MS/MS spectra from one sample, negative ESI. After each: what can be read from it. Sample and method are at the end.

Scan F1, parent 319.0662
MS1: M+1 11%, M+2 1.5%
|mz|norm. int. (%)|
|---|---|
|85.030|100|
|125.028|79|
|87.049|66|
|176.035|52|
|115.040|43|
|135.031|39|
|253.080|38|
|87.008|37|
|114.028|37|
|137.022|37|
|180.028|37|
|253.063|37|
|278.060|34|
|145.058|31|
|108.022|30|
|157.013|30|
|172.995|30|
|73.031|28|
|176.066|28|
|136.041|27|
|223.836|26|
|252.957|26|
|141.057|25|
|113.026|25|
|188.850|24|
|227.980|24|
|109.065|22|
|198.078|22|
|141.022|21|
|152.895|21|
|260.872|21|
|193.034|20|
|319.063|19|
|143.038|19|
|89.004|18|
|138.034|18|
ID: Tentative composition C12H15O10-. This scan alone may not settle the call. Much of the strong signal is not assigned to this ion. RT = 1.5 min CE 15.

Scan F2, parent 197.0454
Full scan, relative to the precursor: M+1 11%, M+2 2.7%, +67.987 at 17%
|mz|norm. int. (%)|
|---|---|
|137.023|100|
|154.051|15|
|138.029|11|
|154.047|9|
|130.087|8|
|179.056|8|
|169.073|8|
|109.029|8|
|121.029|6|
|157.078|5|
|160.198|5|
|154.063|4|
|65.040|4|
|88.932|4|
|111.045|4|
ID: The ion is C9H9O5-. This scan alone may not settle the call. Estimated probability 0.97. RT = 1.6 min CE 15.
Fragment ions: 137.023 = C7H5O3- (C2H4O2 lost); 121.029 = C7H5O2- (C2H4O3 lost); 109.029 = C6H5O2- (C3H4O3 lost); 65.040 = C5H5-

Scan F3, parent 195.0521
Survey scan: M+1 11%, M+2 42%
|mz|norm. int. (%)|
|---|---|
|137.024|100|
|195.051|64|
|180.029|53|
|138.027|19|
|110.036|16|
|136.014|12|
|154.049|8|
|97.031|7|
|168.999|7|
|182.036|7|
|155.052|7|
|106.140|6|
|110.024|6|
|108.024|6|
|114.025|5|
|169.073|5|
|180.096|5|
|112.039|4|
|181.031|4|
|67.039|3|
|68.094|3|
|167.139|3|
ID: The ion is C7H7N4O3-. This scan alone may not settle the call. RT = 1.6 min CE 15.

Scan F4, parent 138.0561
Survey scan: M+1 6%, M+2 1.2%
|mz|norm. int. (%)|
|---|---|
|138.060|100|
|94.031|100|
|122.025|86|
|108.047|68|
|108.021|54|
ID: The ion is C7H8NO2-. This scan alone may not settle the call. RT = 1.6 min CE 15.

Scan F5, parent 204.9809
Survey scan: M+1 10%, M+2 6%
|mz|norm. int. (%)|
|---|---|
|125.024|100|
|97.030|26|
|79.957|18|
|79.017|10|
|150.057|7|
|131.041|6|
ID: Tentative composition C6H5O6S-. Estimated probability 0.80. RT = 1.6 min CE 15.
Possible structures for C6H6O6S [M-H]- (probability): 0.30 3-Hydroxy-2-methyl-4-pyrone sulfate, Cc1occc(=O)c1OS(=O)(=O)O; 0.70 other
Fragment ions: 125.024 = C6H5O3- (SO3 lost); 97.030 = C5H5O2-

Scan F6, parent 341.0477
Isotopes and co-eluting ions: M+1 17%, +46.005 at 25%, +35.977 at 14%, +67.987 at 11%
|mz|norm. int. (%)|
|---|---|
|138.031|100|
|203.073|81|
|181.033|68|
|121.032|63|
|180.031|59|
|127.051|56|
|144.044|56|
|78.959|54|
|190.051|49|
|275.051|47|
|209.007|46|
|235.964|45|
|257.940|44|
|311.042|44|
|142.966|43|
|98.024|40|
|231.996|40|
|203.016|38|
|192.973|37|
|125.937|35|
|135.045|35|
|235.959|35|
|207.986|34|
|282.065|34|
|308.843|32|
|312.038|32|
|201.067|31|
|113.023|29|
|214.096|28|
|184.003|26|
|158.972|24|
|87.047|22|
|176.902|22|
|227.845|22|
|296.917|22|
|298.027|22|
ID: Tentative composition C12H14NaO10-. Another ion of the same compound would help confirm this. Much of the strong signal is not assigned to this ion. RT = 1.6 min CE 15.

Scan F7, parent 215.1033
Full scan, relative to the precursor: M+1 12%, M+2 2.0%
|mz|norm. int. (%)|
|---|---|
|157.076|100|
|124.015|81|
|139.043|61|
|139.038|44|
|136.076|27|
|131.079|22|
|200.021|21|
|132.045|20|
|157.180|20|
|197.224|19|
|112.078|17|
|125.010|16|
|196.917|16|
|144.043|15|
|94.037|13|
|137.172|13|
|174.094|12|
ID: [M-H]- of C9H16N2O4; a weak lead is 2,5-Bis(acetylamino)pentanoic acid, CC(=O)NCCCC(NC(C)=O)C(=O)O or something close to it. RT = 1.6 min CE 15.

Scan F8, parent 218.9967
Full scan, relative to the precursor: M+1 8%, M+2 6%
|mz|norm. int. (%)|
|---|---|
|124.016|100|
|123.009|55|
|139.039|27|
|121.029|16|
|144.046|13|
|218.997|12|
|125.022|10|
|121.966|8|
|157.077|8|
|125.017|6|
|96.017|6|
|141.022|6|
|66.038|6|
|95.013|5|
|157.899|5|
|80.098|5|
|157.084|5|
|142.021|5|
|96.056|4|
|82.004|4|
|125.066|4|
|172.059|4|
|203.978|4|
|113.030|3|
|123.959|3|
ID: Likely formula C7H8O6S ([M-H]-, ion C7H7O6S-). Likely class: Organic sulfuric acids and derivatives. This scan alone may not settle the call. Estimated probability 0.81. RT = 1.7 min CE 15.
Possible structures for C7H8O6S [M-H]- (probability): 0.04 Methylpyrogallol sulfate 1, COc1cccc(O)c1OS(=O)(=O)O; 0.04 Methylpyrogallol sulfate 2, COc1cccc(OS(=O)(=O)O)c1O; 0.04 2-methylpyrogallol sulfate, COc1c(O)cccc1OS(=O)(=O)O; 0.88 other
Fragment ions: 218.997 = C7H7O6S- precursor; 139.039 = C7H7O3- (SO3 lost); 121.029 = C7H5O2- (H2O4S lost); 95.013 = C5H3O2-

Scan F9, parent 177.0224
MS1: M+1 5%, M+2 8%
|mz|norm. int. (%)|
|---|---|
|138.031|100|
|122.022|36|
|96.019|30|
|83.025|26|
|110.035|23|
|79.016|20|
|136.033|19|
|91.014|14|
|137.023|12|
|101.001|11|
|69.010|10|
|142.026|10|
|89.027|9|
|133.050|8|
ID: No confident match or formula. RT = 1.7 min CE 15.

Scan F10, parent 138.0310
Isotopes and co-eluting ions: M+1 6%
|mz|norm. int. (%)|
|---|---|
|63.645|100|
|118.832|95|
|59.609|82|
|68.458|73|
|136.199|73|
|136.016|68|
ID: Tentative composition C5H4N3O2-. This scan alone may not settle the call. Much of the strong signal is not assigned to this ion. RT = 1.8 min CE 15.

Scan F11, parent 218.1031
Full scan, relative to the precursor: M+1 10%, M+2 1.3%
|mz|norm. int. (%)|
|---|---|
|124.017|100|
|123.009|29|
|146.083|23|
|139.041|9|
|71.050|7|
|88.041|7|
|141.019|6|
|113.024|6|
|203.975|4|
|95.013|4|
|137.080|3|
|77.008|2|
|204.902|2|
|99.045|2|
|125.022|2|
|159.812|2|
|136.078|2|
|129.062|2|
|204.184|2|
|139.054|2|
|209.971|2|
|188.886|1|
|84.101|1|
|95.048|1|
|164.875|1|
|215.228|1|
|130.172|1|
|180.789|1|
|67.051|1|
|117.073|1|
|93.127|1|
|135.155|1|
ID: [M-H]- of C9H17NO5; best candidate, uncertain: pantothenic acid, CC(C)(CO)C(O)C(=O)NCCC(=O)O. Estimated probability 0.69. RT = 1.9 min CE 15.
Possible structures for C9H17NO5 [M-H]- (probability): 0.69 pantothenic acid, CC(C)(CO)C(O)C(=O)NCCC(=O)O; 0.04 CC(C)(CO)C(O)C(=O)OCCC(N)=O; 0.27 other
Fragment ions: 146.083 = C6H12NO3- (C3H4O2 lost); 141.019 = C6H5O4- (C3H11NO lost); 139.041 = C7H7O3- (C2H9NO2 lost); 113.024 = C5H5O3-; 88.041 = C3H6NO2-; 71.050 = C4H7O-

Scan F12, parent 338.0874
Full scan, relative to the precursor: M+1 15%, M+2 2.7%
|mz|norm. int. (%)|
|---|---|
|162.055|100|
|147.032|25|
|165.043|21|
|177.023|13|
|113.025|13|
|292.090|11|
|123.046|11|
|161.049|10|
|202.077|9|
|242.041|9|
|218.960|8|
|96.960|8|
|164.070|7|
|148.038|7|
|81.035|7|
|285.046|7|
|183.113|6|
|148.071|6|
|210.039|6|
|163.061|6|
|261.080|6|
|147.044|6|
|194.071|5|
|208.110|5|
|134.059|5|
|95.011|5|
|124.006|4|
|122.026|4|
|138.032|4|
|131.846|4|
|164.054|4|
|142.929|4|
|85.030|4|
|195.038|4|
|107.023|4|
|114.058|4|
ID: Likely formula C15H17NO8 ([M-H]-, ion C15H16NO8-). This scan alone may not settle the call. Estimated probability 0.73. RT = 1.9 min CE 15.
Possible structures for C15H17NO8 [M-H]- (probability): 0.10 CC1C(=O)Nc2ccc(OC3OC(C(=O)O)C(O)C(O)C3O)cc21 (in silico); 0.90 other
Fragment ions: 164.070 = C9H10NO2-; 162.055 = C9H8NO2-; 147.044 = C9H7O2-; 123.046 = C7H7O2-; 122.026 = C6H4NO2-; 113.025 = C5H5O3-; 81.035 = C5H5O-

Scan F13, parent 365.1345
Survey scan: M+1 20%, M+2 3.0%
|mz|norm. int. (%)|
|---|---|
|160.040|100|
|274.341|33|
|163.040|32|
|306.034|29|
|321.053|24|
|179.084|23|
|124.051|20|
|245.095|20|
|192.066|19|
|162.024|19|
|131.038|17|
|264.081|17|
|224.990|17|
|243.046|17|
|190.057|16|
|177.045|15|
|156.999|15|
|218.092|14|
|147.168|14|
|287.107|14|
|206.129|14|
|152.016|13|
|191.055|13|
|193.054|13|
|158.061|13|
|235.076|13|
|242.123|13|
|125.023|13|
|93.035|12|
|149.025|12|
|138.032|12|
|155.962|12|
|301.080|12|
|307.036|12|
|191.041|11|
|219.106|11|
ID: [M-H]- of C17H22N2O7; probably Tryptophan 2-C-mannoside, NC(Cc1c(C2OC(CO)C(O)C(O)C2O)[nH]c2ccccc12)C(=O)O or a near isomer. This scan alone may not settle the call. Estimated probability 0.70. RT = 1.9 min CE 15.
Possible structures for C17H22N2O7 [M-H]- (probability): 0.07 Tryptophan 2-C-mannoside, NC(Cc1c(C2OC(CO)C(O)C(O)C2O)[nH]c2ccccc12)C(=O)O; 0.04 O=C(O)C1Cc2c([nH]c3ccccc23)C(C(O)C(O)C(O)C(O)CO)N1; 0.89 other
Fragment ions: 245.095 = C13H13N2O3-; 235.076 = C16H11O2-; 192.066 = C10H10NO3-; 191.055 = C7H11O6-; 179.084 = C9H11N2O2-; 163.040 = C9H7O3-; 160.040 = C9H6NO2-; 158.061 = C10H8NO-; 149.025 = C8H5O3-; 125.023 = C6H5O3-; 93.035 = C6H5O-

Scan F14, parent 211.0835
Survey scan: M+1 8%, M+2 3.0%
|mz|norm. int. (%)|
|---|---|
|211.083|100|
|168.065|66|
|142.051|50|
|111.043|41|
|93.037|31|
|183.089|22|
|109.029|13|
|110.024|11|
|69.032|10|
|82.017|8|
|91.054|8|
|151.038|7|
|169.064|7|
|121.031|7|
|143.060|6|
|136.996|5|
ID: Precursor loses CO to 183.089. Candidate ion formulas, none certain: C8H11N4O3- 0.87. The first would be C8H12N4O3 as [M-H]-. Under C8H11N4O3-: fragments: 183.089 C7H11N4O2-, 142.051 C6H8NO3-, 110.024 C5H4NO2-, 109.029 C6H5O2-. RT = 1.9 min CE 15.

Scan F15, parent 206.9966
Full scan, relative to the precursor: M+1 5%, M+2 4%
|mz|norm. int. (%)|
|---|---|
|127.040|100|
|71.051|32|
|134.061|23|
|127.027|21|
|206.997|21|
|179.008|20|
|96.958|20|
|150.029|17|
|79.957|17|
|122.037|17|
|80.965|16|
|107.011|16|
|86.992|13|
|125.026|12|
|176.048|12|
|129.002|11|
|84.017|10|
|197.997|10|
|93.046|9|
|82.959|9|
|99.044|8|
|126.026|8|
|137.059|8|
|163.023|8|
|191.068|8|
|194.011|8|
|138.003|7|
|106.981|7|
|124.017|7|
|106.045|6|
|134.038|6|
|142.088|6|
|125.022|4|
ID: Likely formula C6H8O6S ([M-H]-, ion C6H7O6S-). Estimated probability 0.83. RT = 1.9 min CE 15.
Fragment ions: 206.997 = C6H7O6S- precursor; 129.002 = C5H5O2S- (CH2O4 lost); 127.040 = C6H7O3- (SO3 lost); 106.981 = C2H3O3S-; 99.044 = C5H7O2-; 86.992 = C3H3OS-; 80.965 = HO3S-; 71.051 = C4H7O-

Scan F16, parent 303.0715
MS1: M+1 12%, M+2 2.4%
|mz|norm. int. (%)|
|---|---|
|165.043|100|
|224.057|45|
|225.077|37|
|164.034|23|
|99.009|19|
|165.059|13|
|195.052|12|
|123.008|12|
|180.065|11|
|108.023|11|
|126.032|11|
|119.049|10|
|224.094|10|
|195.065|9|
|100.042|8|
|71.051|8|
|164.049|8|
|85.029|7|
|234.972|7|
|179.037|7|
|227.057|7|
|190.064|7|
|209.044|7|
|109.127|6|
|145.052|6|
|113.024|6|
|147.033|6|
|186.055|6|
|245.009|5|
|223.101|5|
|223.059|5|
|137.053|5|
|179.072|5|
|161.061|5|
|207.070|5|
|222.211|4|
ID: Tentative composition C12H15O9-. This scan alone may not settle the call. Much of the strong signal is not assigned to this ion. RT = 2.0 min CE 15.

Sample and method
Acquired on: Waters SYNAPT G2-S
